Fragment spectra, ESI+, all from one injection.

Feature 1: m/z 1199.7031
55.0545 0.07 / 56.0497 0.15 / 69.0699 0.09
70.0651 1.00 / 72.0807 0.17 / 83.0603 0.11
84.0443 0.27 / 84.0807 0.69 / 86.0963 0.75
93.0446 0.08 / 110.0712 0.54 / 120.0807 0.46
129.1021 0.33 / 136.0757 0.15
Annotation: Small ions: 136.0757 C8H10NO+, 129.1021 C6H13N2O+, 120.0807 C8H10N+, 110.0712 C5H8N3+, 93.0446 C5H5N2+, 86.0963 C5H12N+, 84.0807 C5H10N+, 84.0443 C4H6NO+, 83.0603 C4H7N2+, 72.0807 C4H10N+, 70.0651 C4H8N+, 69.0699 C5H9+, 56.0497 C3H6N+, 55.0545 C4H7+. Commonly read as 120.0807 (phenylalanine immonium), 110.0712 (histidine immonium), 86.0963 (leucine or isoleucine immonium), though other structures fit. Eluted at 4.7 min.

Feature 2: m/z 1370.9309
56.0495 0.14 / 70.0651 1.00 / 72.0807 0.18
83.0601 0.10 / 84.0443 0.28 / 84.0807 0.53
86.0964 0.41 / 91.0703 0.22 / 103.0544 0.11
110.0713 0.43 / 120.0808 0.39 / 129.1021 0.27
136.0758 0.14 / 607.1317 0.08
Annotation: Small ions: 136.0758 C8H10NO+, 129.1021 C6H13N2O+, 120.0808 C8H10N+, 110.0713 C5H8N3+, 103.0544 C8H7+, 86.0964 C5H12N+, 84.0807 C5H10N+, 84.0443 C4H6NO+, 83.0601 C4H7N2+, 72.0807 C4H10N+, 70.0651 C4H8N+, 56.0495 C3H6N+. Commonly read as 120.0808 (phenylalanine immonium), 110.0713 (histidine immonium), 86.0964 (leucine or isoleucine immonium), though other structures fit. Eluted at 5.1 min.

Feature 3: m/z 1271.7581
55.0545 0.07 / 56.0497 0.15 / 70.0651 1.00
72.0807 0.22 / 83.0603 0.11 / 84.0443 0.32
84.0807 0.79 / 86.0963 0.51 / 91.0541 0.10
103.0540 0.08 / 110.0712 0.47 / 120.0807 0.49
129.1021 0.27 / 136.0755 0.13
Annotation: Small ions: 136.0755 C8H10NO+, 129.1021 C6H13N2O+, 120.0807 C8H10N+, 110.0712 C5H8N3+, 103.0540 C8H7+, 91.0541 C7H7+, 86.0963 C5H12N+, 84.0807 C5H10N+, 84.0443 C4H6NO+, 83.0603 C4H7N2+, 72.0807 C4H10N+, 70.0651 C4H8N+, 56.0497 C3H6N+, 55.0545 C4H7+. Commonly read as 120.0807 (phenylalanine immonium), 110.0712 (histidine immonium), 86.0963 (leucine or isoleucine immonium), though other structures fit. Eluted at 4.9 min.

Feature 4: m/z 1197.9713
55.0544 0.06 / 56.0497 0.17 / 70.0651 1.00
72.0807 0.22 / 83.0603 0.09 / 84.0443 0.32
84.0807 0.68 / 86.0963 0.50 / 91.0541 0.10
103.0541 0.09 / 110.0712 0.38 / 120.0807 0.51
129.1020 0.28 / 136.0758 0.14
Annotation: Small ions: 136.0758 C8H10NO+, 129.1020 C6H13N2O+, 120.0807 C8H10N+, 110.0712 C5H8N3+, 103.0541 C8H7+, 91.0541 C7H7+, 86.0963 C5H12N+, 84.0807 C5H10N+, 84.0443 C4H6NO+, 83.0603 C4H7N2+, 72.0807 C4H10N+, 70.0651 C4H8N+, 56.0497 C3H6N+, 55.0544 C4H7+. Commonly read as 120.0807 (phenylalanine immonium), 110.0712 (histidine immonium), 86.0963 (leucine or isoleucine immonium), though other structures fit. Eluted at 5.0 min.

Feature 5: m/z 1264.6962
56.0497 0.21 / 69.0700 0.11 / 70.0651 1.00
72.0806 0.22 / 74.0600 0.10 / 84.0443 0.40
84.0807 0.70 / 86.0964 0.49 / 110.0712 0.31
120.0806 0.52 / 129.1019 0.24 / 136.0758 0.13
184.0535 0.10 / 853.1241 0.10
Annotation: Small ions: 136.0758 C8H10NO+, 129.1019 C6H13N2O+, 120.0806 C8H10N+, 110.0712 C5H8N3+, 86.0964 C5H12N+, 84.0807 C5H10N+, 84.0443 C4H6NO+, 74.0600 C3H8NO+, 72.0806 C4H10N+, 70.0651 C4H8N+, 69.0700 C5H9+, 56.0497 C3H6N+. Commonly read as 120.0806 (phenylalanine immonium), 110.0712 (histidine immonium), 86.0964 (leucine or isoleucine immonium), though other structures fit. Eluted at 4.8 min.

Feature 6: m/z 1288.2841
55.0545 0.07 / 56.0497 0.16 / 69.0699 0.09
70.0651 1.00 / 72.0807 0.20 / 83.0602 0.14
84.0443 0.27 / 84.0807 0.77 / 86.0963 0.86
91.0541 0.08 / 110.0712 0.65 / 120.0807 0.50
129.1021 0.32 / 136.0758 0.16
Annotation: Small ions: 136.0758 C8H10NO+, 129.1021 C6H13N2O+, 120.0807 C8H10N+, 110.0712 C5H8N3+, 91.0541 C7H7+, 86.0963 C5H12N+, 84.0807 C5H10N+, 84.0443 C4H6NO+, 83.0602 C4H7N2+, 72.0807 C4H10N+, 70.0651 C4H8N+, 69.0699 C5H9+, 56.0497 C3H6N+, 55.0545 C4H7+. Commonly read as 136.0758 (tyrosine immonium), 120.0807 (phenylalanine immonium), 110.0712 (histidine immonium), though other structures fit. Eluted at 4.7 min.

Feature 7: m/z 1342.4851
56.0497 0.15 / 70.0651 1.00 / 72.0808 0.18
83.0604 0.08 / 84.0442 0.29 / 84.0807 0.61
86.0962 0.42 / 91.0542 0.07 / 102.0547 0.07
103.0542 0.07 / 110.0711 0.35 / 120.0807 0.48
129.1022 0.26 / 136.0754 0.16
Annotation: Small ions: 136.0754 C8H10NO+, 129.1022 C6H13N2O+, 120.0807 C8H10N+, 110.0711 C5H8N3+, 103.0542 C8H7+, 102.0547 C4H8NO2+, 91.0542 C7H7+, 86.0962 C5H12N+, 84.0807 C5H10N+, 84.0442 C4H6NO+, 83.0604 C4H7N2+, 72.0808 C4H10N+, 70.0651 C4H8N+, 56.0497 C3H6N+. Commonly read as 136.0754 (tyrosine immonium), 120.0807 (phenylalanine immonium), 110.0711 (histidine immonium), though other structures fit. Eluted at 4.9 min.

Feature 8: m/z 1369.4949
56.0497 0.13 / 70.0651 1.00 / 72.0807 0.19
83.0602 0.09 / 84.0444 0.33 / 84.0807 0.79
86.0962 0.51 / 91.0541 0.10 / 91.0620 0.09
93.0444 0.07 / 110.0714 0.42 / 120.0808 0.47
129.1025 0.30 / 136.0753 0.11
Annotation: Small ions: 136.0753 C8H10NO+, 129.1025 C6H13N2O+, 120.0808 C8H10N+, 110.0714 C5H8N3+, 93.0444 C5H5N2+, 91.0541 C7H7+, 86.0962 C5H12N+, 84.0807 C5H10N+, 84.0444 C4H6NO+, 83.0602 C4H7N2+, 72.0807 C4H10N+, 70.0651 C4H8N+, 56.0497 C3H6N+. Commonly read as 120.0808 (phenylalanine immonium), 110.0714 (histidine immonium), 86.0962 (leucine or isoleucine immonium), though other structures fit. Eluted at 4.9 min.

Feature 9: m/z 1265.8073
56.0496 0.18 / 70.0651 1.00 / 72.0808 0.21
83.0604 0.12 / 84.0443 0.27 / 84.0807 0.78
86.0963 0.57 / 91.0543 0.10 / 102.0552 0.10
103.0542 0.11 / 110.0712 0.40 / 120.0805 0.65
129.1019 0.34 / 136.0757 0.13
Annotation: Small ions: 136.0757 C8H10NO+, 129.1019 C6H13N2O+, 120.0805 C8H10N+, 110.0712 C5H8N3+, 103.0542 C8H7+, 102.0552 C4H8NO2+, 91.0543 C7H7+, 86.0963 C5H12N+, 84.0807 C5H10N+, 84.0443 C4H6NO+, 83.0604 C4H7N2+, 72.0808 C4H10N+, 70.0651 C4H8N+, 56.0496 C3H6N+. Commonly read as 120.0805 (phenylalanine immonium), 110.0712 (histidine immonium), 86.0963 (leucine or isoleucine immonium), though other structures fit. Eluted at 4.9 min.

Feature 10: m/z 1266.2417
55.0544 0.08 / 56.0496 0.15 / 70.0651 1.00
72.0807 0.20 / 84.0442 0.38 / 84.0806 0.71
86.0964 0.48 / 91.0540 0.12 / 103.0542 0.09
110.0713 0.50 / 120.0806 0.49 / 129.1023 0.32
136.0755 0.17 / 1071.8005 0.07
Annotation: Small ions: 136.0755 C8H10NO+, 129.1023 C6H13N2O+, 120.0806 C8H10N+, 110.0713 C5H8N3+, 103.0542 C8H7+, 91.0540 C7H7+, 86.0964 C5H12N+, 84.0806 C5H10N+, 84.0442 C4H6NO+, 72.0807 C4H10N+, 70.0651 C4H8N+, 56.0496 C3H6N+, 55.0544 C4H7+. Commonly read as 136.0755 (tyrosine immonium), 120.0806 (phenylalanine immonium), 110.0713 (histidine immonium), though other structures fit. Eluted at 4.8 min.

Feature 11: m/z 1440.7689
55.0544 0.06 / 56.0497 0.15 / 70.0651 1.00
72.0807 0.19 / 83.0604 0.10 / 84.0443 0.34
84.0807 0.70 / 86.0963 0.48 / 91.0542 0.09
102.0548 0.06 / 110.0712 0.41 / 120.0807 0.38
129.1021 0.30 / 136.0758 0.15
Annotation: Small ions: 136.0758 C8H10NO+, 129.1021 C6H13N2O+, 120.0807 C8H10N+, 110.0712 C5H8N3+, 102.0548 C4H8NO2+, 91.0542 C7H7+, 86.0963 C5H12N+, 84.0807 C5H10N+, 84.0443 C4H6NO+, 83.0604 C4H7N2+, 72.0807 C4H10N+, 70.0651 C4H8N+, 56.0497 C3H6N+, 55.0544 C4H7+. Commonly read as 136.0758 (tyrosine immonium), 120.0807 (phenylalanine immonium), 110.0712 (histidine immonium), though other structures fit. Eluted at 5.0 min.

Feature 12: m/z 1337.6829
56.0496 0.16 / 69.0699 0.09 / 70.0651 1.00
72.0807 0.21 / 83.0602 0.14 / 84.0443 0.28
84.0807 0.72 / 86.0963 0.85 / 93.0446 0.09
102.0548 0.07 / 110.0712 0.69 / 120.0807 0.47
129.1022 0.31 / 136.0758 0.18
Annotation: Small ions: 136.0758 C8H10NO+, 129.1022 C6H13N2O+, 120.0807 C8H10N+, 110.0712 C5H8N3+, 102.0548 C4H8NO2+, 93.0446 C5H5N2+, 86.0963 C5H12N+, 84.0807 C5H10N+, 84.0443 C4H6NO+, 83.0602 C4H7N2+, 72.0807 C4H10N+, 70.0651 C4H8N+, 69.0699 C5H9+, 56.0496 C3H6N+. Commonly read as 136.0758 (tyrosine immonium), 120.0807 (phenylalanine immonium), 110.0712 (histidine immonium), though other structures fit. Eluted at 4.7 min.

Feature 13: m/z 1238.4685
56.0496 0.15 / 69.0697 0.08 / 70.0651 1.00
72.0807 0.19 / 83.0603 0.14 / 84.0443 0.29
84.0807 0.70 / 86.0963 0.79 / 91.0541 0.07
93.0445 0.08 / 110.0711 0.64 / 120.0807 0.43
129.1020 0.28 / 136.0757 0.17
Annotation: Ion formula probably C53H72N15O16S2+. Confidence 0.80. Eluted at 4.7 min.
Chance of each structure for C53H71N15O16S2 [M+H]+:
5% CC(C)C1NC(=O)C(CCC(N)=O)NC(=O)C(Cc2cnc[nH]2)NC(=O)C(Cc2ccc3ccccc3c2)NC(=O)C(CCC(=O)O)NC(=O)C(CC(N)=O)NC(=O)C(N)CSSCC(C(=O)NC(CC(N)=O)C(=O)O)NC(=O)C2CCCN2C1=O
5% CC(C)C1NC(=O)C(CCC(N)=O)NC(=O)C(Cc2cnc[nH]2)NC(=O)C(Cc2cccc3ccccc23)NC(=O)C(CCC(=O)O)NC(=O)C(CC(N)=O)NC(=O)C(N)CSSCC(C(=O)NC(CC(N)=O)C(=O)O)NC(=O)C2CCCN2C1=O
90% something else
Peaks:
m/z 136.0757 C8H10NO+
m/z 129.1020 C6H13N2O+
m/z 120.0807 C8H10N+
m/z 110.0711 C5H8N3+
m/z 93.0445 C5H5N2+
m/z 91.0541 C7H7+
m/z 86.0963 C5H12N+
m/z 84.0807 C5H10N+
m/z 84.0443 C4H6NO+
m/z 83.0603 C4H7N2+
m/z 72.0807 C4H10N+
m/z 70.0651 C4H8N+
m/z 69.0697 C5H9+
m/z 56.0496 C3H6N+

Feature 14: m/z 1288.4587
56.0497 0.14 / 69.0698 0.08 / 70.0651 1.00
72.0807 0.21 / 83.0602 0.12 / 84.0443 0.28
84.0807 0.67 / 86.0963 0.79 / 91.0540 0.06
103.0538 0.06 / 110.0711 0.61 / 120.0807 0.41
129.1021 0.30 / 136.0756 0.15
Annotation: Small ions: 136.0756 C8H10NO+, 129.1021 C6H13N2O+, 120.0807 C8H10N+, 110.0711 C5H8N3+, 103.0538 C8H7+, 91.0540 C7H7+, 86.0963 C5H12N+, 84.0807 C5H10N+, 84.0443 C4H6NO+, 83.0602 C4H7N2+, 72.0807 C4H10N+, 70.0651 C4H8N+, 69.0698 C5H9+, 56.0497 C3H6N+. Commonly read as 120.0807 (phenylalanine immonium), 110.0711 (histidine immonium), 86.0963 (leucine or isoleucine immonium), though other structures fit. Eluted at 4.7 min.

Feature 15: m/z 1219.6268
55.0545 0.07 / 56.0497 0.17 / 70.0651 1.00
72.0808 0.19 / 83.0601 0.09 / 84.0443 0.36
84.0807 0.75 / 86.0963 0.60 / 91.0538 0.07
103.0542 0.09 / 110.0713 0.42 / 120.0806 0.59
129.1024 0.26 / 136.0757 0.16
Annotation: Small ions: 136.0757 C8H10NO+, 129.1024 C6H13N2O+, 120.0806 C8H10N+, 110.0713 C5H8N3+, 103.0542 C8H7+, 91.0538 C7H7+, 86.0963 C5H12N+, 84.0807 C5H10N+, 84.0443 C4H6NO+, 83.0601 C4H7N2+, 72.0808 C4H10N+, 70.0651 C4H8N+, 56.0497 C3H6N+, 55.0545 C4H7+. Commonly read as 136.0757 (tyrosine immonium), 120.0806 (phenylalanine immonium), 110.0713 (histidine immonium), though other structures fit. Eluted at 4.7 min.

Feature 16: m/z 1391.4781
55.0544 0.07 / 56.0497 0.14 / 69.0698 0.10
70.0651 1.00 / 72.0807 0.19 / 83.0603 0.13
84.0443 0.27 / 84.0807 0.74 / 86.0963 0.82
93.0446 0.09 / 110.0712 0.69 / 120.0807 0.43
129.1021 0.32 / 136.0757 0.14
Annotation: Small ions: 136.0757 C8H10NO+, 129.1021 C6H13N2O+, 120.0807 C8H10N+, 110.0712 C5H8N3+, 93.0446 C5H5N2+, 86.0963 C5H12N+, 84.0807 C5H10N+, 84.0443 C4H6NO+, 83.0603 C4H7N2+, 72.0807 C4H10N+, 70.0651 C4H8N+, 69.0698 C5H9+, 56.0497 C3H6N+, 55.0544 C4H7+. Commonly read as 120.0807 (phenylalanine immonium), 110.0712 (histidine immonium), 86.0963 (leucine or isoleucine immonium), though other structures fit. Eluted at 4.7 min.

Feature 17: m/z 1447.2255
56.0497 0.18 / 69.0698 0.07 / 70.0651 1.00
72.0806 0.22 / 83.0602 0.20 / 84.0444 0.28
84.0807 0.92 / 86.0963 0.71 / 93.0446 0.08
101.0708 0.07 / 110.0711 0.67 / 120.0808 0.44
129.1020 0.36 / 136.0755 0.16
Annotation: Small ions: 136.0755 C8H10NO+, 129.1020 C6H13N2O+, 120.0808 C8H10N+, 110.0711 C5H8N3+, 101.0708 C4H9N2O+, 93.0446 C5H5N2+, 86.0963 C5H12N+, 84.0807 C5H10N+, 84.0444 C4H6NO+, 83.0602 C4H7N2+, 72.0806 C4H10N+, 70.0651 C4H8N+, 69.0698 C5H9+, 56.0497 C3H6N+. Commonly read as 136.0755 (tyrosine immonium), 120.0808 (phenylalanine immonium), 110.0711 (histidine immonium), though other structures fit. Eluted at 4.7 min.

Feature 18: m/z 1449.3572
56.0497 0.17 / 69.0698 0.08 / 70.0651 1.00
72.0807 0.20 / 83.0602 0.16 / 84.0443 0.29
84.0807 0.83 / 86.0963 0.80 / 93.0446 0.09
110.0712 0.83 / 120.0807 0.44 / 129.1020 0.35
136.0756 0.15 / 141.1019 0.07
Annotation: Small ions: 141.1019 C7H13N2O+, 136.0756 C8H10NO+, 129.1020 C6H13N2O+, 120.0807 C8H10N+, 110.0712 C5H8N3+, 93.0446 C5H5N2+, 86.0963 C5H12N+, 84.0807 C5H10N+, 84.0443 C4H6NO+, 83.0602 C4H7N2+, 72.0807 C4H10N+, 70.0651 C4H8N+, 69.0698 C5H9+, 56.0497 C3H6N+. Commonly read as 120.0807 (phenylalanine immonium), 110.0712 (histidine immonium), 86.0963 (leucine or isoleucine immonium), though other structures fit. Eluted at 4.7 min.

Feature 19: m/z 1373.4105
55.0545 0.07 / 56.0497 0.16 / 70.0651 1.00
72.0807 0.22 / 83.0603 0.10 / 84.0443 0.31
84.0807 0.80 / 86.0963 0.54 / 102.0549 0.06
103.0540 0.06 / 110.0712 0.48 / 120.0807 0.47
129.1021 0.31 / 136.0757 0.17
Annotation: Small ions: 136.0757 C8H10NO+, 129.1021 C6H13N2O+, 120.0807 C8H10N+, 110.0712 C5H8N3+, 103.0540 C8H7+, 102.0549 C4H8NO2+, 86.0963 C5H12N+, 84.0807 C5H10N+, 84.0443 C4H6NO+, 83.0603 C4H7N2+, 72.0807 C4H10N+, 70.0651 C4H8N+, 56.0497 C3H6N+, 55.0545 C4H7+. Commonly read as 136.0757 (tyrosine immonium), 120.0807 (phenylalanine immonium), 110.0712 (histidine immonium), though other structures fit. Eluted at 4.8 min.

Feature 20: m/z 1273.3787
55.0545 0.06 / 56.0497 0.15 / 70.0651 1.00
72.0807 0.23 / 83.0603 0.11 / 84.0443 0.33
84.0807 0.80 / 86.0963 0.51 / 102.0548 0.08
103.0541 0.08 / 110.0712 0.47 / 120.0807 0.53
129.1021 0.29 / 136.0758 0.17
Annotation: Small ions: 136.0758 C8H10NO+, 129.1021 C6H13N2O+, 120.0807 C8H10N+, 110.0712 C5H8N3+, 103.0541 C8H7+, 102.0548 C4H8NO2+, 86.0963 C5H12N+, 84.0807 C5H10N+, 84.0443 C4H6NO+, 83.0603 C4H7N2+, 72.0807 C4H10N+, 70.0651 C4H8N+, 56.0497 C3H6N+, 55.0545 C4H7+. Commonly read as 136.0758 (tyrosine immonium), 120.0807 (phenylalanine immonium), 110.0712 (histidine immonium), though other structures fit. Eluted at 5.0 min.

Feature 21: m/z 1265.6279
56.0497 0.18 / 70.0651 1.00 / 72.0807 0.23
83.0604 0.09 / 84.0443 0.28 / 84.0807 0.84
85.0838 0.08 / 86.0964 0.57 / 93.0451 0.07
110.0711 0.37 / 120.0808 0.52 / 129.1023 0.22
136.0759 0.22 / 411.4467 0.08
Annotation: Small ions: 136.0759 C8H10NO+, 129.1023 C6H13N2O+, 120.0808 C8H10N+, 110.0711 C5H8N3+, 93.0451 C5H5N2+, 86.0964 C5H12N+, 84.0807 C5H10N+, 84.0443 C4H6NO+, 83.0604 C4H7N2+, 72.0807 C4H10N+, 70.0651 C4H8N+, 56.0497 C3H6N+. Commonly read as 136.0759 (tyrosine immonium), 120.0808 (phenylalanine immonium), 110.0711 (histidine immonium), though other structures fit. Eluted at 4.7 min.

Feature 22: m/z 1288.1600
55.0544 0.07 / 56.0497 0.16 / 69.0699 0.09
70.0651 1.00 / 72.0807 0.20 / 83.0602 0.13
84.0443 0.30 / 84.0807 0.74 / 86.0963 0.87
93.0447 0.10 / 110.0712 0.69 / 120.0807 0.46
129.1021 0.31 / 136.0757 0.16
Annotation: Small ions: 136.0757 C8H10NO+, 129.1021 C6H13N2O+, 120.0807 C8H10N+, 110.0712 C5H8N3+, 93.0447 C5H5N2+, 86.0963 C5H12N+, 84.0807 C5H10N+, 84.0443 C4H6NO+, 83.0602 C4H7N2+, 72.0807 C4H10N+, 70.0651 C4H8N+, 69.0699 C5H9+, 56.0497 C3H6N+, 55.0544 C4H7+. Commonly read as 136.0757 (tyrosine immonium), 120.0807 (phenylalanine immonium), 110.0712 (histidine immonium), though other structures fit. Eluted at 4.7 min.

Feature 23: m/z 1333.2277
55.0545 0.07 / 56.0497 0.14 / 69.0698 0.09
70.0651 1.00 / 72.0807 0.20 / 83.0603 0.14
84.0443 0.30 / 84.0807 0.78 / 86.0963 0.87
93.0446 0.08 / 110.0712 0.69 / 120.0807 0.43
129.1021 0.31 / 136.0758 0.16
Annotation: Small ions: 136.0758 C8H10NO+, 129.1021 C6H13N2O+, 120.0807 C8H10N+, 110.0712 C5H8N3+, 93.0446 C5H5N2+, 86.0963 C5H12N+, 84.0807 C5H10N+, 84.0443 C4H6NO+, 83.0603 C4H7N2+, 72.0807 C4H10N+, 70.0651 C4H8N+, 69.0698 C5H9+, 56.0497 C3H6N+, 55.0545 C4H7+. Commonly read as 136.0758 (tyrosine immonium), 120.0807 (phenylalanine immonium), 110.0712 (histidine immonium), though other structures fit. Eluted at 4.7 min.

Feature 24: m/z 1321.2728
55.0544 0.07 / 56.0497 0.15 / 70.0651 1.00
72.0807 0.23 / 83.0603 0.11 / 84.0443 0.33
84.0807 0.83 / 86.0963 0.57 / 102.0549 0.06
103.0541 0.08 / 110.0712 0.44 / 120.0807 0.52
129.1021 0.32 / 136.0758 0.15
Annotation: Small ions: 136.0758 C8H10NO+, 129.1021 C6H13N2O+, 120.0807 C8H10N+, 110.0712 C5H8N3+, 103.0541 C8H7+, 102.0549 C4H8NO2+, 86.0963 C5H12N+, 84.0807 C5H10N+, 84.0443 C4H6NO+, 83.0603 C4H7N2+, 72.0807 C4H10N+, 70.0651 C4H8N+, 56.0497 C3H6N+, 55.0544 C4H7+. Commonly read as 136.0758 (tyrosine immonium), 120.0807 (phenylalanine immonium), 110.0712 (histidine immonium), though other structures fit. Eluted at 5.1 min.

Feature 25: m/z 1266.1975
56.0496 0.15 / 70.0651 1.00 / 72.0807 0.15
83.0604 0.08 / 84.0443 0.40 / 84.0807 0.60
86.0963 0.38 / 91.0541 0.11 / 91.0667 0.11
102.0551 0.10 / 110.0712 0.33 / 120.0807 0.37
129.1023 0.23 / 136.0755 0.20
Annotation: Small ions: 136.0755 C8H10NO+, 129.1023 C6H13N2O+, 120.0807 C8H10N+, 110.0712 C5H8N3+, 102.0551 C4H8NO2+, 91.0541 C7H7+, 86.0963 C5H12N+, 84.0807 C5H10N+, 84.0443 C4H6NO+, 83.0604 C4H7N2+, 72.0807 C4H10N+, 70.0651 C4H8N+, 56.0496 C3H6N+. Commonly read as 136.0755 (tyrosine immonium), 120.0807 (phenylalanine immonium), 110.0712 (histidine immonium), though other structures fit. Eluted at 5.0 min.

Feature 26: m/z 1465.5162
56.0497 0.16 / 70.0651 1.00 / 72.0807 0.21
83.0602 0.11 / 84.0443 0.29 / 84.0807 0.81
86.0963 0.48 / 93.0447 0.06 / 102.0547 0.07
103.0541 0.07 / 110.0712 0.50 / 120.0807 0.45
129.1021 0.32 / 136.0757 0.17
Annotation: Small ions: 136.0757 C8H10NO+, 129.1021 C6H13N2O+, 120.0807 C8H10N+, 110.0712 C5H8N3+, 103.0541 C8H7+, 102.0547 C4H8NO2+, 93.0447 C5H5N2+, 86.0963 C5H12N+, 84.0807 C5H10N+, 84.0443 C4H6NO+, 83.0602 C4H7N2+, 72.0807 C4H10N+, 70.0651 C4H8N+, 56.0497 C3H6N+. Commonly read as 136.0757 (tyrosine immonium), 120.0807 (phenylalanine immonium), 110.0712 (histidine immonium), though other structures fit. Eluted at 5.0 min.

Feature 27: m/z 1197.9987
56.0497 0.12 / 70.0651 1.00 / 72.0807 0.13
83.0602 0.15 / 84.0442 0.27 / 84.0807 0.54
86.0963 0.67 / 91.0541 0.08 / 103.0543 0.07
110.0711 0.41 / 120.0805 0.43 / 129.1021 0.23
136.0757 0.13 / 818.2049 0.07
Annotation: Small ions: 136.0757 C8H10NO+, 129.1021 C6H13N2O+, 120.0805 C8H10N+, 110.0711 C5H8N3+, 103.0543 C8H7+, 91.0541 C7H7+, 86.0963 C5H12N+, 84.0807 C5H10N+, 84.0442 C4H6NO+, 83.0602 C4H7N2+, 72.0807 C4H10N+, 70.0651 C4H8N+, 56.0497 C3H6N+. Commonly read as 120.0805 (phenylalanine immonium), 110.0711 (histidine immonium), 86.0963 (leucine or isoleucine immonium), though other structures fit. Eluted at 4.7 min.

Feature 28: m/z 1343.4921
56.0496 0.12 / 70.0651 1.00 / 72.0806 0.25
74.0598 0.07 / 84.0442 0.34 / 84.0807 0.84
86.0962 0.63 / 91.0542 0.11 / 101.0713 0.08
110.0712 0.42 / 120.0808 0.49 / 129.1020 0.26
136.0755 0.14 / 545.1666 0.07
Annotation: Small ions: 136.0755 C8H10NO+, 129.1020 C6H13N2O+, 120.0808 C8H10N+, 110.0712 C5H8N3+, 101.0713 C4H9N2O+, 91.0542 C7H7+, 86.0962 C5H12N+, 84.0807 C5H10N+, 84.0442 C4H6NO+, 74.0598 C3H8NO+, 72.0806 C4H10N+, 70.0651 C4H8N+, 56.0496 C3H6N+. Commonly read as 120.0808 (phenylalanine immonium), 110.0712 (histidine immonium), 86.0962 (leucine or isoleucine immonium), though other structures fit. Eluted at 5.0 min.

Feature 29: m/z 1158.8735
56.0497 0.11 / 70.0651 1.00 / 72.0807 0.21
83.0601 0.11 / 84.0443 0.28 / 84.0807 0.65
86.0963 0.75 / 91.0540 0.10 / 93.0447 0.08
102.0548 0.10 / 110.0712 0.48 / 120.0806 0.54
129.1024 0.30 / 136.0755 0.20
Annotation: Small ions: 136.0755 C8H10NO+, 129.1024 C6H13N2O+, 120.0806 C8H10N+, 110.0712 C5H8N3+, 102.0548 C4H8NO2+, 93.0447 C5H5N2+, 91.0540 C7H7+, 86.0963 C5H12N+, 84.0807 C5H10N+, 84.0443 C4H6NO+, 83.0601 C4H7N2+, 72.0807 C4H10N+, 70.0651 C4H8N+, 56.0497 C3H6N+. Commonly read as 136.0755 (tyrosine immonium), 120.0806 (phenylalanine immonium), 110.0712 (histidine immonium), though other structures fit. Eluted at 4.7 min.

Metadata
Organism or sample type: Mus musculus
Acquired on: Q Exactive
Material: blood serum
Extract: 70% methanol
Project: BAAT knockout mouse metabolome
Accession: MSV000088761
